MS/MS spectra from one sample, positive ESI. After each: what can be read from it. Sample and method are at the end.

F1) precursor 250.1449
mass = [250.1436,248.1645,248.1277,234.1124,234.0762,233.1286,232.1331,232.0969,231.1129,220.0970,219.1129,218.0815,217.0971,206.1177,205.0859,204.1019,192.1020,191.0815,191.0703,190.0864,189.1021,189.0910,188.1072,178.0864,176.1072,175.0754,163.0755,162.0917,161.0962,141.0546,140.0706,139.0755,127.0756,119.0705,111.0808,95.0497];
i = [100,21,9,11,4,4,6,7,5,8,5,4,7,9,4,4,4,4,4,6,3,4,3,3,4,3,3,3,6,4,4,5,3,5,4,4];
ann = ["precursor","","","C13H16NO3+","","","C14H18NO2+","","","C12H14NO3+","","","","C12H16NO2+","C12H13O3+","C12H14NO2+","C11H14NO2+","","C11H11O3+","C11H12NO2+","","C12H13O2+","C12H14NO+","C10H12NO2+","C11H14NO+","C11H11O2+","C10H11O2+","C10H12NO+","C11H13O+","C7H9O3+","C7H10NO2+","C8H11O2+","C7H11O2+","C5H11O3+","C7H11O+","C6H7O+"]
Result: Tentative composition C14H20NO3+. Retention 3.4 min.

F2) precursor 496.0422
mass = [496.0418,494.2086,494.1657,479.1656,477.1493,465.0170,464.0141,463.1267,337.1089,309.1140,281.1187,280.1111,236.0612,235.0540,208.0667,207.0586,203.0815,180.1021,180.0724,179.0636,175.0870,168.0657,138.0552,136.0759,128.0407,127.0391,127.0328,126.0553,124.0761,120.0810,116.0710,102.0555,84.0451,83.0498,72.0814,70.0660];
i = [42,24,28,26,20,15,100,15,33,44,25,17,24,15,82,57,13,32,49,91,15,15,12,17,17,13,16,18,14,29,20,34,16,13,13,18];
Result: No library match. Formula: undetermined. Mass differences fit CH4O to 464.0141. Small ions: 120.0810 C8H10N+, 116.0710 C5H10NO2+, 102.0555 C4H8NO2+, 84.0451 C4H6NO+, 83.0498 C5H7O+, 72.0814 C4H10N+, 70.0660 C4H8N+. Often a marker: 120.0810 (phenylalanine immonium), 84.0451 (glutamate or glutamine fragment), 70.0660 (proline immonium); isomers are possible. Retention 3.4 min.

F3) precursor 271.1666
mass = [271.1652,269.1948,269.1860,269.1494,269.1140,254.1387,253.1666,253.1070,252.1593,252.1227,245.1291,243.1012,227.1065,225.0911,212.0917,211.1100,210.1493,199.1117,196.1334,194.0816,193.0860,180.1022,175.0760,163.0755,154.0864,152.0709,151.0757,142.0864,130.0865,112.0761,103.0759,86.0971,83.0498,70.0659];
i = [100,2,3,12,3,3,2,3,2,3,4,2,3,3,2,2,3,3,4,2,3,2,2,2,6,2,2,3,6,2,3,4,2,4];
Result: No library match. Ranked ion formulas (unconfirmed): C13H23N2O4+ 0.75. The first would be C13H22N2O4 as [M+H]+. Under C13H23N2O4+: fragment formulas: 254.1387 C13H20NO4+, 212.0917 C10H14NO4+, 210.1493 C12H20NO2+, 196.1334 C11H18NO2+, 194.0816 C10H12NO3+, 193.0860 C11H13O3+, 180.1022 C10H14NO2+, 175.0760 C11H11O2+, 163.0755 C10H11O2+, 154.0864 C8H12NO2+, 152.0709 C8H10NO2+, 151.0757 C9H11O2+, 142.0864 C7H12NO2+, 130.0865 C6H12NO2+, 112.0761 C6H10NO+, 103.0759 C5H11O2+, 86.0971 C5H12N+, 83.0498 C5H7O+, 70.0659 C4H8N+. Mass differences fit NH3 to 254.1387, C3H9N to 212.0917, C2H5NO2 to 196.1334, C3H9NO2 to 180.1022. Retention 3.6 min.

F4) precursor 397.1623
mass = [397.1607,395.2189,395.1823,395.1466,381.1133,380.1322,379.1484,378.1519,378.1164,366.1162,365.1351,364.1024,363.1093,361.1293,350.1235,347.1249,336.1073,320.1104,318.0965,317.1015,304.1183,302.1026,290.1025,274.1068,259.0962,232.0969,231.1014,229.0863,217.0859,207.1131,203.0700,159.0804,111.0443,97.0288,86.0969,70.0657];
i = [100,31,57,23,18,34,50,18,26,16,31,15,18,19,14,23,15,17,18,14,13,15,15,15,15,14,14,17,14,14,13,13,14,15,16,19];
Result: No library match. Formula: undetermined. Mass differences fit CH4O to 365.1351. Small ions: 97.0288 C5H5O2+, 86.0969 C5H12N+, 70.0657 C4H8N+. Often a marker: 86.0969 (leucine or isoleucine immonium), 70.0657 (proline immonium); isomers are possible. Retention 3.6 min.

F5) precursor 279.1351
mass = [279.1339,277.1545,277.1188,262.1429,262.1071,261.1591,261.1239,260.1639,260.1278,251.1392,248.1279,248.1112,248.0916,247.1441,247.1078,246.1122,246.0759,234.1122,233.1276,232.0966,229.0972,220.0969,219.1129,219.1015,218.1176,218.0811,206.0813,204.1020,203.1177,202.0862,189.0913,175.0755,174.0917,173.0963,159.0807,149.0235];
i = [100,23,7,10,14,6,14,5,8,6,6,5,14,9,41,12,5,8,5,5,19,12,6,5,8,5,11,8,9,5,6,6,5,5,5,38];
ann = ["precursor","","","","C14H16NO4+","","C14H17N2O3+","","","C13H19N2O3+","","","C13H14NO4+","","C13H15N2O3+","","","C13H16NO3+","C13H17N2O2+","C13H14NO3+","C13H13N2O2+","C12H14NO3+","C12H15N2O2+","C13H15O3+","C13H16NO2+","C12H12NO3+","C11H12NO3+","C12H14NO2+","C12H15N2O+","C12H12NO2+","C12H13O2+","C11H11O2+","C11H12NO+","C12H13O+","C11H11O+","C8H5O3+"]
Result: C14H19N2O4+; most likely C14H18N2O4 as [M+H]+. No structure assigned. Retention 3.8 min.

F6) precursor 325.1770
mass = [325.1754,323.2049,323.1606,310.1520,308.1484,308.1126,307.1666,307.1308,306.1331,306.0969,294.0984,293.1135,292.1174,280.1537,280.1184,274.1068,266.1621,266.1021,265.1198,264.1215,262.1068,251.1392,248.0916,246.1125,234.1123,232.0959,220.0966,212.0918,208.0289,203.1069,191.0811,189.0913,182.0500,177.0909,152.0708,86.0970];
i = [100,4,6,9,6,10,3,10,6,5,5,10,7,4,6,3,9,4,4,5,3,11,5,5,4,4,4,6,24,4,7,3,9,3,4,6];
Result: Probably not a sample metabolite as such: calcium adduct ion, CaC13H30N2O3Na+. Retention 3.8 min.

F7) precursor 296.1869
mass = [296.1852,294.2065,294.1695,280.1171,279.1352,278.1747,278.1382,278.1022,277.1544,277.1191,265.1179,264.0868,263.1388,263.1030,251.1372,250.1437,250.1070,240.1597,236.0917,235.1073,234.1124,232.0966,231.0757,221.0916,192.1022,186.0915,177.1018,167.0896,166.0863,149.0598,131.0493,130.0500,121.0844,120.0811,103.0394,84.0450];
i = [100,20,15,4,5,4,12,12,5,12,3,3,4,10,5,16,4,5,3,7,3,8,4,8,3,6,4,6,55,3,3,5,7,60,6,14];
ann = ["precursor","","","","","C16H24NO3+","","","","","","","","","","C14H20NO3+","","C13H22NO3+","","","C13H16NO3+","","","","C11H14NO2+","","","","C9H12NO2+","C9H9O2+","C9H7O+","C5H8NO3+","","C8H10N+","C4H7O3+","C4H6NO+"]
Result: C16H26NO4+; most likely C16H25NO4 as [M+H]+. No structure assigned. Retention 3.4 min.

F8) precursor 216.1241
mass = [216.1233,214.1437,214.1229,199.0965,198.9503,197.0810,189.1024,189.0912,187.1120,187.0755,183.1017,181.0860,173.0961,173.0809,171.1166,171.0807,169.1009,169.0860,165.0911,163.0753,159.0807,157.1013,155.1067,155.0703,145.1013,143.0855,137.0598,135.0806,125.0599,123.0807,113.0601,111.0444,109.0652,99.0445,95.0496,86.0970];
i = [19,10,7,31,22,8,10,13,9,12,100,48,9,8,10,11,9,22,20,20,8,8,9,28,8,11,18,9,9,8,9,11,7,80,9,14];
ann = ["precursor","","","C10H15O4+","","","","","","","","C10H13O3+","","C8H13O4+","","","","C9H13O3+","","C10H11O2+","","","C9H15O2+","C8H11O3+","","","C8H9O2+","C9H11O+","C7H9O2+","C8H11O+","C6H9O2+","C6H7O2+","C7H9O+","C5H7O2+","C6H7O+","C5H12N+"]
Result: The ion is C10H18NO4+. Retention 3.4 min.

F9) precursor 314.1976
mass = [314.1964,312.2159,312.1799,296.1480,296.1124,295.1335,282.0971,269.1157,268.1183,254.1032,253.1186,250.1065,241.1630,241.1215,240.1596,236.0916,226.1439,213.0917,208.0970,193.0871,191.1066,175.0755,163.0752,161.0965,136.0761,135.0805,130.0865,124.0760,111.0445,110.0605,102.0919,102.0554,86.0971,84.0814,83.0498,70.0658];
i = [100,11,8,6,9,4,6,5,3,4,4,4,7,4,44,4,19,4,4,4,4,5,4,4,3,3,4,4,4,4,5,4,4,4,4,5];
ann = ["precursor","","","","","","","","","","","","","","C13H22NO3+","","C12H20NO3+","","","","","","C10H11O2+","C11H13O+","","C9H11O+","","","C6H7O2+","","","","","","C5H7O+",""]
Result: Tentative composition C16H28NO5+. The call may need more than this one scan. Retention 3.6 min.

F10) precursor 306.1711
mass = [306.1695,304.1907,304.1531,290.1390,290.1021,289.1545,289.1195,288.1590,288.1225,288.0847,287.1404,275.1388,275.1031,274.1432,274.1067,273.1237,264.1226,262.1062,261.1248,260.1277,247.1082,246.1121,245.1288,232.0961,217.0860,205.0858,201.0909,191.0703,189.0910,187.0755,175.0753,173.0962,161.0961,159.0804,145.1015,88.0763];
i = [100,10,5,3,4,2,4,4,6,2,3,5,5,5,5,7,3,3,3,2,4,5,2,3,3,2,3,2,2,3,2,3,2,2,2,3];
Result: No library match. Formula: undetermined. Mass differences fit H2O to 288.1590, C3H6 to 264.1226, C2H6O to 260.1277. Small ions: 145.1015 C11H13+, 88.0763 C4H10NO+. Retention 3.7 min.

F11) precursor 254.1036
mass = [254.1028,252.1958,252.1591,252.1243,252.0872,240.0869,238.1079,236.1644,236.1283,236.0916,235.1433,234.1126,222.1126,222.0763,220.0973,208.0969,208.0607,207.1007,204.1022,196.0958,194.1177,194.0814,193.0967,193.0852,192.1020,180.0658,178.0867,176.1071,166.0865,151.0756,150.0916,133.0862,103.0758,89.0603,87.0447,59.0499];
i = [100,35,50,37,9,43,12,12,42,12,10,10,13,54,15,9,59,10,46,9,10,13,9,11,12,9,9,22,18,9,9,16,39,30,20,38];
ann = ["precursor","","","","","C11H14NO5+","","","","C12H14NO4+","","","","C11H12NO4+","","C11H14NO3+","C10H10NO4+","","","","","C10H12NO3+","","C11H13O3+","C11H14NO2+","C9H10NO3+","C10H12NO2+","C11H14NO+","C9H12NO2+","C9H11O2+","C9H12NO+","C6H13O3+","C5H11O2+","C4H9O2+","C4H7O2+","C3H7O+"]
Result: Tentative composition C12H16NO5+. Retention 3.6 min.

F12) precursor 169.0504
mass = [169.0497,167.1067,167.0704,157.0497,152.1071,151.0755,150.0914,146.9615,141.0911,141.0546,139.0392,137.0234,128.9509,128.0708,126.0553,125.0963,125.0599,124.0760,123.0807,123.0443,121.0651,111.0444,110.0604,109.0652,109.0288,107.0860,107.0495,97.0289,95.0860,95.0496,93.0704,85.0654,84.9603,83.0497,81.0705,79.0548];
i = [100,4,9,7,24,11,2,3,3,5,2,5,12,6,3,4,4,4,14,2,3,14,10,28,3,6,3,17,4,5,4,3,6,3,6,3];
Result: The ion is C8H9O4+. Retention 3.7 min.

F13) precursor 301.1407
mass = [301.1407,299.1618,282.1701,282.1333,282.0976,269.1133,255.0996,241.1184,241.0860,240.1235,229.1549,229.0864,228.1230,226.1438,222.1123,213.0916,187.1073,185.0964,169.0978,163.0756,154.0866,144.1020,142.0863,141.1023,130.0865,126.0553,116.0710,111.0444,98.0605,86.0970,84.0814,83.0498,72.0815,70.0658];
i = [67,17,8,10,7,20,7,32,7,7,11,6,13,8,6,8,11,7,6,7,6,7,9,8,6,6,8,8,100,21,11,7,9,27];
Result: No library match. Ranked ion formulas (unconfirmed): C13H21N2O6+ 0.38. Mass differences fit CH4O to 269.1133, C2H4O2 to 241.1184, C8H13NO5 to 98.0605. Small ions: 116.0710 C5H10NO2+, 98.0605 C5H8NO+, 86.0970 C5H12N+, 84.0814 C5H10N+, 83.0498 C5H7O+, 72.0815 C4H10N+, 70.0658 C4H8N+. Often a marker: 86.0970 (leucine or isoleucine immonium), 70.0658 (proline immonium); isomers are possible. Retention 3.5 min.

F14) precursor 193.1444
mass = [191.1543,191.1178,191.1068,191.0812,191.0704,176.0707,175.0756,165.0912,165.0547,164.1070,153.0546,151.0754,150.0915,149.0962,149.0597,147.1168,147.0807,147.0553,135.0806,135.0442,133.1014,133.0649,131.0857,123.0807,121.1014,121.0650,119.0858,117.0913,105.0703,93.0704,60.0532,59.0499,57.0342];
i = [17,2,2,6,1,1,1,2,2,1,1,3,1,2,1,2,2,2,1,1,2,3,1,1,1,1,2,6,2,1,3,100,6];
ann = ["","","","","","","","","","","","","","","","","","","","","","","","","","","","C6H13O2+","","","","C3H7O+","C3H5O+"]
Result: C9H21O4+; most likely C9H20O4 as [M+H]+. No structure assigned. Class: Organooxygen compounds. A better scan would help confirm this. Retention 3.8 min.

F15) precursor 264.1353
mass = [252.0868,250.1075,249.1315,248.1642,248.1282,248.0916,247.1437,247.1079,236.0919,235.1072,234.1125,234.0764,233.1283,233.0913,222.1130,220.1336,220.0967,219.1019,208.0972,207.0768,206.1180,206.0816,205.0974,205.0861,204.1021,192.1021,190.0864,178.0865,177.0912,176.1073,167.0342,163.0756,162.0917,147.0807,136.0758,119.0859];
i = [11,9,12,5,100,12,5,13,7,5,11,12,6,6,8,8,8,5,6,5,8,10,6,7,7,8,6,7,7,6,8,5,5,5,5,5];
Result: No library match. Formula: undetermined. Mass differences fit NH3 to 247.1079. Small ions: 119.0859 C9H11+. Retention 3.6 min.

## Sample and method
Listed for the study as a whole: Synechococcus, environmental samples
Instrument: Q Exactive HF-X
Preparation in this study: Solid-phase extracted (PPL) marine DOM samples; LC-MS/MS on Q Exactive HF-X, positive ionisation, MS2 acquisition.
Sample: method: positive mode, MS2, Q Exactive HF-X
Data set: DOM Interlab-LCMS 2021 - lab 18
Tags: DOM, Interlab LCMS
Repository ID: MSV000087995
